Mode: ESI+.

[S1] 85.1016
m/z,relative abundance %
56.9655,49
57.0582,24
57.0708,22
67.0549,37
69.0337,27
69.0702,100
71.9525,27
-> Ion formula probably C6H13+. The spectrum may be mixed. Eluted at 90 s. Energy setting: 40.

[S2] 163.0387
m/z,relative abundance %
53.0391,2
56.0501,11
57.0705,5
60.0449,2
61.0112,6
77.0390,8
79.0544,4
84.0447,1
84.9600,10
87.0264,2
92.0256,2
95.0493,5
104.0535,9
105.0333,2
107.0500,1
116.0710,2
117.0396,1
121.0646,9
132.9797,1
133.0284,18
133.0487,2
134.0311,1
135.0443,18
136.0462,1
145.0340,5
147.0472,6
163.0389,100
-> Fragment formulas: 135.0443 C8H7O2+, 133.0284 C8H5O2+, 79.0544 C6H7+, 77.0390 C6H5+. Ion C9H7O3+, likely [M+H]+ of C9H6O3; structure open. Eluted at 87 s. Energy setting: 40.

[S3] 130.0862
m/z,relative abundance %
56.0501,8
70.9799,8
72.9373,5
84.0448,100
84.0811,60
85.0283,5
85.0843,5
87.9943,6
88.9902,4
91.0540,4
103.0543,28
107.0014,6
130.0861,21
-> Ion C6H12NO2+, likely [M+H]+ of C6H11NO2; structure open. This scan alone may not settle the call. The spectrum may be mixed. Eluted at 89 s. Energy setting: 40.

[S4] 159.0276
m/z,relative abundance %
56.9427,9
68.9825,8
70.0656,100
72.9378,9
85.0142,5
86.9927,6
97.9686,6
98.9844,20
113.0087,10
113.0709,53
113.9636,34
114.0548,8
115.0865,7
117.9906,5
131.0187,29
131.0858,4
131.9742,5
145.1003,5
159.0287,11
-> The ion is C5H4N4NaO+. May be an in-source fragment. Much of the strong signal is not assigned to this ion. The spectrum may be mixed. Eluted at 82 s. Energy setting: 40.

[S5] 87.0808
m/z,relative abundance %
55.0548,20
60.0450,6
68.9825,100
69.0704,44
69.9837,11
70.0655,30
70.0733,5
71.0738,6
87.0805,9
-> Neutral losses: H2O to 69.0704. By mass alone: 69.0704 C5H9+, 55.0548 C4H7+. The spectrum may be mixed. Eluted at 89 s. Energy setting: 40.

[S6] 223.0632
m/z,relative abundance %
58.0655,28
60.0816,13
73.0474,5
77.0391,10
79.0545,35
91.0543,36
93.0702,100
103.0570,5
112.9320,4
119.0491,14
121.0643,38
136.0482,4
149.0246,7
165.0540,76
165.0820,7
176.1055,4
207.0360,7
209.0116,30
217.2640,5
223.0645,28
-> By mass alone: 93.0702 C7H9+, 91.0543 C7H7+, 79.0545 C6H7+, 77.0391 C6H5+, 58.0655 C3H8N+. Often a marker: 91.0543 (benzyl or tropylium); isomers are possible. Eluted at 87 s. Energy setting: 40.

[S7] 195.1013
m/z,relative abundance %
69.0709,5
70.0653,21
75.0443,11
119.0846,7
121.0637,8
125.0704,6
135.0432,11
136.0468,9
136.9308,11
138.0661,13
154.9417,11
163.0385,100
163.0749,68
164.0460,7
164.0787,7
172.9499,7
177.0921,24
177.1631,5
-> Neutral losses: H2O to 177.0921, CH4O to 163.0749. By mass alone: 138.0661 C6H8N3O+, 75.0443 C3H7O2+, 70.0653 C4H8N+. Often a marker: 70.0653 (proline immonium); isomers are possible. Eluted at 85 s. Energy setting: 40.

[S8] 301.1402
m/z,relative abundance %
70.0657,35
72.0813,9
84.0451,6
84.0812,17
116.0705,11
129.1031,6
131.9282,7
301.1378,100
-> By mass alone: 116.0705 C5H10NO2+, 84.0812 C5H10N+, 72.0813 C4H10N+, 70.0657 C4H8N+. Often a marker: 84.0812 (lysine or pipecolate immonium), 70.0657 (proline immonium); isomers are possible. Eluted at 82 s. Energy setting: 40.

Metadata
Sample origin: Homo sapiens
Instrument: Thermo Q Exactive HF-X Orbitrap
This injection: strain: SNU-668 Erastin-resistant; method: positive ion mode; genotype: non-targeting control shRNA; material: gastric cancer cells; chromatography: Reversed phase; ACQUITY UPLC HSS T3 (100 x 2.1 mm, 1.8 µm); treatment: Control
Title: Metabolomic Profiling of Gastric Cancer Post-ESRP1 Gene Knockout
